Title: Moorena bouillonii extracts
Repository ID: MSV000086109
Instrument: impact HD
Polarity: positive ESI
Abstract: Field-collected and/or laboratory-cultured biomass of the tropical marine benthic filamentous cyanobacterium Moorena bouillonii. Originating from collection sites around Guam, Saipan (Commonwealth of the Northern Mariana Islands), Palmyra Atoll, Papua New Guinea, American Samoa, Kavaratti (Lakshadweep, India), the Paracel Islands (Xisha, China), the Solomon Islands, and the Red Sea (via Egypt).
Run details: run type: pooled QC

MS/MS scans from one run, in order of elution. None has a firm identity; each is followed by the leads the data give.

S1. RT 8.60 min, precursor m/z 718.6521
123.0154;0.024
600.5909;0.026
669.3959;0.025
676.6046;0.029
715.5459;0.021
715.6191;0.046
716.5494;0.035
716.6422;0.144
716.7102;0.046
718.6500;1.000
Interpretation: Ion formula probably C49H84NO2+. A better scan would help confirm this.

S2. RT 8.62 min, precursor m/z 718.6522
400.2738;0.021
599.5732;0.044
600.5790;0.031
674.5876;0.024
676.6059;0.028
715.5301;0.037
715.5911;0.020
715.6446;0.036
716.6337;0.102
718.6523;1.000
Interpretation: Ion formula probably C49H84NO2+. A better scan would help confirm this.

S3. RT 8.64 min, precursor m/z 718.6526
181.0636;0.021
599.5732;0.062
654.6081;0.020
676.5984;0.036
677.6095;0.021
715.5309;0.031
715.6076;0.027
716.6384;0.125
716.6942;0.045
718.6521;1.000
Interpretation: Ion formula probably C49H84NO2+. A better scan would help confirm this.

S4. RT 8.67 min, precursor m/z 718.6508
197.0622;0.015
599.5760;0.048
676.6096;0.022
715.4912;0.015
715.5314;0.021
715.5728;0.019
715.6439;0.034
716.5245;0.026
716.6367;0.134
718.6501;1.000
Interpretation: Ion formula probably C49H84NO2+. A better scan would help confirm this.

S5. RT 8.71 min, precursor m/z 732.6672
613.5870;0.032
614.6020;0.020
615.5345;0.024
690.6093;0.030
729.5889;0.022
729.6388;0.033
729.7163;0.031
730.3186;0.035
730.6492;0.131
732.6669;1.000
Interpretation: Tentative formulas, best first: C50H86NO2+ (score 0.15, explains 34%).

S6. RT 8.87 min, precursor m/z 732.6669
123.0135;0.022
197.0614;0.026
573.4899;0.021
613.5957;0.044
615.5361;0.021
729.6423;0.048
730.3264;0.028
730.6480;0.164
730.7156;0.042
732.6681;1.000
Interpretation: Tentative formulas, best first: C50H86NO2+ (score 0.51, explains 44%).

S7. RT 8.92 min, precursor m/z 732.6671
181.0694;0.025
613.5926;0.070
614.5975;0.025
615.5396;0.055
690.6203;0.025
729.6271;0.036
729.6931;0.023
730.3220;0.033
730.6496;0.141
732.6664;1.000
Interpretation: Tentative formulas, best first: C50H86NO2+ (score 0.45, explains 47%). Neutral losses: C3H6 to 690.6203.

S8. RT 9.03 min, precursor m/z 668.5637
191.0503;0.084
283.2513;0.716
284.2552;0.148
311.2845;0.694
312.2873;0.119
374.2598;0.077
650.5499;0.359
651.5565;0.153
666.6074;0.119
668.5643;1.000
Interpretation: Ion formula probably C43H74NO4+. A better scan would help confirm this.

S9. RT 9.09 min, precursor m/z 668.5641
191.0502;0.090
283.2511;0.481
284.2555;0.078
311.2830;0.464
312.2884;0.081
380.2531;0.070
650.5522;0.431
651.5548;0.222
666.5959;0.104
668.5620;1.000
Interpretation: Ion formula probably C43H74NO4+. A better scan would help confirm this. Estimated probability 0.77.
Assigned peaks: 668.5620 C43H74NO4+ (precursor); 650.5522 C43H72NO3+ loss of H2O

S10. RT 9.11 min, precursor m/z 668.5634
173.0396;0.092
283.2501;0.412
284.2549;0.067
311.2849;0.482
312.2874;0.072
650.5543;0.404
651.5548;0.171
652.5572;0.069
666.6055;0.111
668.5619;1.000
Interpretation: Ion formula probably C43H74NO4+. A better scan would help confirm this.

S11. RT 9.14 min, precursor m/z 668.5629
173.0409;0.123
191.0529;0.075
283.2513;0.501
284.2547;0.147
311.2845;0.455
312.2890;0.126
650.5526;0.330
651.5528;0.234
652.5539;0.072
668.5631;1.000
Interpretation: Ion formula probably C43H74NO4+. A better scan would help confirm this.

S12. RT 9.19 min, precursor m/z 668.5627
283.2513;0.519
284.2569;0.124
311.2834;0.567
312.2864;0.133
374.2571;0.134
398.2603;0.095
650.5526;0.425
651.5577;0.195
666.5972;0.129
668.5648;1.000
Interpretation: Ion formula probably C43H74NO4+. A better scan would help confirm this.

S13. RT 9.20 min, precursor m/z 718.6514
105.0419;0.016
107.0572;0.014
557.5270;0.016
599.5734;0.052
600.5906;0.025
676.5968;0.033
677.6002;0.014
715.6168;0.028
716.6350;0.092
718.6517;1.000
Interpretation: Ion formula probably C49H84NO2+.

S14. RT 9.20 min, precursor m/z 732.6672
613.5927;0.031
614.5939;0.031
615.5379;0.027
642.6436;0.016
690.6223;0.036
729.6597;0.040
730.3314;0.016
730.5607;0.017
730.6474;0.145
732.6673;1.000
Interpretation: Tentative formulas, best first: C50H86NO2+ (score 0.36, explains 34%).

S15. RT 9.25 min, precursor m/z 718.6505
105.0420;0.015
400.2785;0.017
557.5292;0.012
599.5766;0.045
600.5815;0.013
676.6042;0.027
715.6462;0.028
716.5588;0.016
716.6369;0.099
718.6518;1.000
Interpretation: Ion formula probably C49H84NO2+.

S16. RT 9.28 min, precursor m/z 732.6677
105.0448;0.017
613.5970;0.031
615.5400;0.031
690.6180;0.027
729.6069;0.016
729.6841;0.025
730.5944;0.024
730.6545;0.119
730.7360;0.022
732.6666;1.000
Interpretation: Neutral losses: C3H6 to 690.6180. Small ions: 105.0448 C6H5N2+.

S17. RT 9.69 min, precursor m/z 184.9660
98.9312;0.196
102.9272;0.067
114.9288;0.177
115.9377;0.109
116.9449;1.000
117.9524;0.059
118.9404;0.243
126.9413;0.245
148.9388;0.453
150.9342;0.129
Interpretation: Reads as inorganic or metal-containing ion. Estimated probability 0.80.

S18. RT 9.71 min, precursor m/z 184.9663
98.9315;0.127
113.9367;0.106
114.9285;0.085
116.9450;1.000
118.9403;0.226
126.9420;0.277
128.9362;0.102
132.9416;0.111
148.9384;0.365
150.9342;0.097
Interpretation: Reads as inorganic or metal-containing ion. Estimated probability 0.80.

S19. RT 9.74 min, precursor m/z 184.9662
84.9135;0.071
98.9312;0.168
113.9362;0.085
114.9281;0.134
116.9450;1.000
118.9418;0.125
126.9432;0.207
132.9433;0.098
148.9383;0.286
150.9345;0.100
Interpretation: Reads as inorganic or metal-containing ion. Estimated probability 0.80.

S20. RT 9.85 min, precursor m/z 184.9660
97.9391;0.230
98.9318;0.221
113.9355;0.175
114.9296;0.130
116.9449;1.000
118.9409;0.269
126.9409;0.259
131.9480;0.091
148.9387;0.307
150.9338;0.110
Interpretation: Reads as inorganic or metal-containing ion. Estimated probability 0.80.

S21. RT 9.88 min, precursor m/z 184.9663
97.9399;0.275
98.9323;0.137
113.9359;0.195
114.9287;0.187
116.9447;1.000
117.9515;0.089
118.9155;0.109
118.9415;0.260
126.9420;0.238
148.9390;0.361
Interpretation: Reads as inorganic or metal-containing ion. Estimated probability 0.80.

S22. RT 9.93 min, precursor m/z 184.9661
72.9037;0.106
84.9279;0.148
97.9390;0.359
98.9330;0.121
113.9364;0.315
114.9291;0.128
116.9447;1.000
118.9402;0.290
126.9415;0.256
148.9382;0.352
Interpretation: Reads as inorganic or metal-containing ion. Estimated probability 0.80.
